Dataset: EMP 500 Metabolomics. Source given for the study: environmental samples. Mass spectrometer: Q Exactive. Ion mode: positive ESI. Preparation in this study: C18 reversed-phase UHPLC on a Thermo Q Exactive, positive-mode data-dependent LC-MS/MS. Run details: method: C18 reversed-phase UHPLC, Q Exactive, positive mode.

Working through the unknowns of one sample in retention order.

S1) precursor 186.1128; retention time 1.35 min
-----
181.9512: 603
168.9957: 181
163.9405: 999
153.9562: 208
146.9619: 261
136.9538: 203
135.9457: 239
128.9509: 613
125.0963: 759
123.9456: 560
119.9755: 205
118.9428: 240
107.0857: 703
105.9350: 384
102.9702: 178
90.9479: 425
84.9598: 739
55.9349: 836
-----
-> Ion formula probably C9H16NO3+. A better scan would help confirm this. Some main peaks are unassigned, so the spectrum may be mixed.

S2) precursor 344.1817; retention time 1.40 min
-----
344.1805: 67 "C15H26N3O6+ precursor"
309.1452: 91 "C15H21N2O5+ (H2O + NH3 lost)"
267.1340: 58 "C13H19N2O4+ (C2H7NO2 lost)"
229.1556: 350 "C11H21N2O3+ (C4H5NO3 lost)"
213.0874: 230 "C9H13N2O4+ (C6H13NO2 lost)"
201.1243: 95 "C9H17N2O3+ (C6H9NO3 lost)"
185.0928: 522 "C8H13N2O3+ (C7H13NO3 lost)"
155.0823: 54 "C7H11N2O2+ (C8H15NO4 lost)"
144.1024: 252 "C7H14NO2+"
133.0863: 55 "C6H13O3+"
132.1023: 55 "C6H14NO2+"
116.0708: 390 "C5H10NO2+"
88.0394: 71 "C3H6NO2+"
87.0444: 211 "C4H7O2+"
86.0966: 429 "C5H12N+"
80.9482: 209
72.0813: 59 "C4H10N+"
70.0656: 999 "C4H8N+"
-----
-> Tentatively Asp-Pro-Ile, CCC(C)C(NC(=O)C1CCCN1C(=O)C(N)CC(=O)O)C(=O)O or a related isomer (C15H25N3O6, [M+H]+). (p = 0.52).
Structure candidates for C15H25N3O6 [M+H]+, most likely first: Asp-Pro-Ile, CCC(C)C(NC(=O)C1CCCN1C(=O)C(N)CC(=O)O)C(=O)O (0.24); Asp-Pro-Leu, CC(C)CC(NC(=O)C1CCCN1C(=O)C(N)CC(=O)O)C(=O)O (0.16); none of these (0.60)

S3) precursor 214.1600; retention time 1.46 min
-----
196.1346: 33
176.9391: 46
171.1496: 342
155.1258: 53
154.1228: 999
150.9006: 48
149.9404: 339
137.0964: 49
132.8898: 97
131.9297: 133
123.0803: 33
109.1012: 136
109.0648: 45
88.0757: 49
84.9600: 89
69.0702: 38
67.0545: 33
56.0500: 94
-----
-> Fragments with one fitting formula: 109.1012 C8H13+, 56.0500 C3H6N+.
